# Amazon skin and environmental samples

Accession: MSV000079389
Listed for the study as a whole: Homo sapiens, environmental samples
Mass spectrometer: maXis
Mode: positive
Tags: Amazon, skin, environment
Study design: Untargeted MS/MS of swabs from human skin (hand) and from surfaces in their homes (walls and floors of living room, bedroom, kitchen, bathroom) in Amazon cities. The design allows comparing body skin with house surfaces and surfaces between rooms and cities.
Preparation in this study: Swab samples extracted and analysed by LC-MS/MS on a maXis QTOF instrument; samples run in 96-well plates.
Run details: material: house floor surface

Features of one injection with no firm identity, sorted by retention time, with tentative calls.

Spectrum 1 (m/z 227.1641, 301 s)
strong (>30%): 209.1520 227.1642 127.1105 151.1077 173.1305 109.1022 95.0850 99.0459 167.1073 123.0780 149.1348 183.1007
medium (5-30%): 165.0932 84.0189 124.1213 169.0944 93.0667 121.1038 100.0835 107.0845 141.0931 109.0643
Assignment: Composition C13H23O3+; not identified further. Some main peaks are unassigned, so the spectrum may be mixed.

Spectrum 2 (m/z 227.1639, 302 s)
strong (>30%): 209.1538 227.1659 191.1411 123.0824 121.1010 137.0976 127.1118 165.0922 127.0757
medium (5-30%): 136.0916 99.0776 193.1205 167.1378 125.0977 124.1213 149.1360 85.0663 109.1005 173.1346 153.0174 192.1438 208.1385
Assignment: Composition C13H23O3+; not identified further. A better scan would help confirm this. Some main peaks are unassigned, so the spectrum may be mixed.

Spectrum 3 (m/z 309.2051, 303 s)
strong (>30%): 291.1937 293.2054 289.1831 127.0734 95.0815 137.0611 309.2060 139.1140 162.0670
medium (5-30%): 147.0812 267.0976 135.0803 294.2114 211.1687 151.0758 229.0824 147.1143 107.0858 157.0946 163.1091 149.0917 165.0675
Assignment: Composition C18H29O4+; not identified further. A better scan would help confirm this.

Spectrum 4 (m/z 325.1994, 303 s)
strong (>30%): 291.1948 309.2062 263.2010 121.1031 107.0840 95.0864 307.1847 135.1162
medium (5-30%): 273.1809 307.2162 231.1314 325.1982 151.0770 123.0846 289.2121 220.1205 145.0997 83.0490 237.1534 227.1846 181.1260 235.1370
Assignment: Best ion formula, uncertain: C18H29O5+. A better scan would help confirm this.

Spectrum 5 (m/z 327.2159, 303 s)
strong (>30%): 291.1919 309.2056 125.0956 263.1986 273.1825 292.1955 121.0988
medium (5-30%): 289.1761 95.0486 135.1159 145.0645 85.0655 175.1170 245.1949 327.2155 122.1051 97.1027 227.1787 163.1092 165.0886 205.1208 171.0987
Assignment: Best ion formula, uncertain: C18H31O5+. A better scan would help confirm this.

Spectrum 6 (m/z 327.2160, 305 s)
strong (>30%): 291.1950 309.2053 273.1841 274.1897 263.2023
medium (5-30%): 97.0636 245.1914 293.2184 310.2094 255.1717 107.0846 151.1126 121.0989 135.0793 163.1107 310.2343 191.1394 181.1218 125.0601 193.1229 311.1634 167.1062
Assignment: C18H31O5+; most likely C18H30O5 as [M+H]+. No structure assigned.

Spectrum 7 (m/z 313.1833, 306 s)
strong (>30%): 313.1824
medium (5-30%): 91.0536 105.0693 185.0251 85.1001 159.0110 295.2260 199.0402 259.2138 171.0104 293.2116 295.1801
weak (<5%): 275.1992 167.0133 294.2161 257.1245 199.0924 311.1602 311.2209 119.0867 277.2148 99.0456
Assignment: Best ion formula, uncertain: C17H29O3S+.

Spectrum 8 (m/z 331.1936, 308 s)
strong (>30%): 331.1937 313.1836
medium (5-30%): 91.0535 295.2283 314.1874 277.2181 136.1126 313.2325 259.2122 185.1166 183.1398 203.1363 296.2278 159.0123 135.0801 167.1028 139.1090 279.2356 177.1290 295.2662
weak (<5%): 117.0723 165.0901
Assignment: Neutral losses: H2O to 313.1836. By mass alone: 136.1126 C9H14N+, 91.0535 C7H7+. Commonly read as 91.0535 (benzyl or tropylium), though other structures fit.

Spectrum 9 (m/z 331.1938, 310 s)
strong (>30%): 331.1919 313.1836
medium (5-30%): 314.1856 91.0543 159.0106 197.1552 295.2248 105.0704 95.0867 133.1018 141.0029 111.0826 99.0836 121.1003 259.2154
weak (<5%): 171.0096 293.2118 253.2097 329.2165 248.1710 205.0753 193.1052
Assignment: Neutral losses: H2O to 313.1836. By mass alone: 133.1018 C10H13+, 105.0704 C8H9+, 91.0543 C7H7+. Commonly read as 91.0543 (benzyl or tropylium), though other structures fit.

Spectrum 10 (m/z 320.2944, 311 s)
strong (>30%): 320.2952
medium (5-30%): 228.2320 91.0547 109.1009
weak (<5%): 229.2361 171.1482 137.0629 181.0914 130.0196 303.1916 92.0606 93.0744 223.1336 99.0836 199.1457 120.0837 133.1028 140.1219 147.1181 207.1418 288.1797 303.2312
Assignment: Best ion formula, uncertain: C21H38NO+.

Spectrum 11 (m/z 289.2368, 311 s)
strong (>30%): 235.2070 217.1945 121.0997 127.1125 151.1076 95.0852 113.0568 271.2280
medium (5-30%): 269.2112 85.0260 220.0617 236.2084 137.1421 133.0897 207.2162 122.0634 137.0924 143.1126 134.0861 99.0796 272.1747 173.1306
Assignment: Best ion formula, uncertain: C16H33O4+. Some main peaks are unassigned, so the spectrum may be mixed.

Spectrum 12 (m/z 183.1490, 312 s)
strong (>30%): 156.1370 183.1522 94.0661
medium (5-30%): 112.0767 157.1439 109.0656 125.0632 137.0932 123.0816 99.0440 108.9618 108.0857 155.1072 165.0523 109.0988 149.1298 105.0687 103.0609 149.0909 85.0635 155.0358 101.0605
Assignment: Best ion formula, uncertain: C10H19N2O+. A better scan would help confirm this.

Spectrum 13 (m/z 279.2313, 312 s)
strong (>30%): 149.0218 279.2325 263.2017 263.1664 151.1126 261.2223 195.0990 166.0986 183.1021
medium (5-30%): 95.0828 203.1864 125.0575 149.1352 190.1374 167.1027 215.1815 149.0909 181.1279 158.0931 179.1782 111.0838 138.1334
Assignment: Best ion formula, uncertain: C18H31O2+. Some main peaks are unassigned, so the spectrum may be mixed.

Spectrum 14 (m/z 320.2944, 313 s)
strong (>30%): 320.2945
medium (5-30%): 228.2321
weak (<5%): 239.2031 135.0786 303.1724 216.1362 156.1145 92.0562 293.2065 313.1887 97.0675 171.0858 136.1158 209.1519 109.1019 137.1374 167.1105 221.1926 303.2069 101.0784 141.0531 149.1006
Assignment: Best ion formula, uncertain: C21H38NO+. A better scan would help confirm this.

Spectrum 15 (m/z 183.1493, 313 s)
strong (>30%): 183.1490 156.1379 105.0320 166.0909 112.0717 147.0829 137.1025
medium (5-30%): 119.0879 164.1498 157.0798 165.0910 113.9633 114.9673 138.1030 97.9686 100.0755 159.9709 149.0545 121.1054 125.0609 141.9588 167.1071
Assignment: Best ion formula, uncertain: C10H19N2O+. Some main peaks are unassigned, so the spectrum may be mixed.

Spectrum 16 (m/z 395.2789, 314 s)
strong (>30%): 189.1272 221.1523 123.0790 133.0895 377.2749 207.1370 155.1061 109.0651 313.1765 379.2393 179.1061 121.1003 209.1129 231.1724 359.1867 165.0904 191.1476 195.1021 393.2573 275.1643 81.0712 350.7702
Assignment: Best ion formula, uncertain: C23H39O5+. Some main peaks are unassigned, so the spectrum may be mixed.

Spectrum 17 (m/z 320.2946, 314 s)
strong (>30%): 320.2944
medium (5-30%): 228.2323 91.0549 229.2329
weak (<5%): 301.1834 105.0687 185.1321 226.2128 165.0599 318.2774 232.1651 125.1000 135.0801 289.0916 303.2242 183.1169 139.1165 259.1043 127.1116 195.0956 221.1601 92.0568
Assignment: Best ion formula, uncertain: C21H38NO+.

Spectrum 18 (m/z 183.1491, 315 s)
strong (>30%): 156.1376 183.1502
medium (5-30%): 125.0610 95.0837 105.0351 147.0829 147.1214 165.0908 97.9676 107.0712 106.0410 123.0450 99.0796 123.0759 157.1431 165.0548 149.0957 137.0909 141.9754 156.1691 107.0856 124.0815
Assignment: Best ion formula, uncertain: C10H19N2O+.

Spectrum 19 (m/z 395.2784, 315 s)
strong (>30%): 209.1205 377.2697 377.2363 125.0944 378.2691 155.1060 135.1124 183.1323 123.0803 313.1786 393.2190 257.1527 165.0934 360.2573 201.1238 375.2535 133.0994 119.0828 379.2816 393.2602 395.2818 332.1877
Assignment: Best ion formula, uncertain: C23H39O5+. A better scan would help confirm this. Some main peaks are unassigned, so the spectrum may be mixed.

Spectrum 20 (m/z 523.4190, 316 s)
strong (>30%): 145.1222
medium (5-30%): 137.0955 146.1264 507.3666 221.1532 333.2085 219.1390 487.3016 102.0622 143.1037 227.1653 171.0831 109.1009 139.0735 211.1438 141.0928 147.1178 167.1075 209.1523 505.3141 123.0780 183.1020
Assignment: By mass alone: 167.1075 C10H15O2+, 147.1178 C11H15+, 109.1009 C8H13+.

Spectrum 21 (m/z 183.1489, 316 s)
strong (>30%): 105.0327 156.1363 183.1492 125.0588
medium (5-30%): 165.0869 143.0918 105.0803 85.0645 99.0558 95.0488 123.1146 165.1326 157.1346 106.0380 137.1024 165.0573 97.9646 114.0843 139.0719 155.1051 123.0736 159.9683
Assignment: Best ion formula, uncertain: C10H19N2O+. A better scan would help confirm this.

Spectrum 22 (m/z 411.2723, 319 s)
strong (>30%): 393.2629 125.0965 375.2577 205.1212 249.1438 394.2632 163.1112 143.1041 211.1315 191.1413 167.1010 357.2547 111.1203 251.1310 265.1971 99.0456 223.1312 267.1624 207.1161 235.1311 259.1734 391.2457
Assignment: Neutral losses: H2O to 393.2629. By mass alone: 125.0965 C8H13O+.
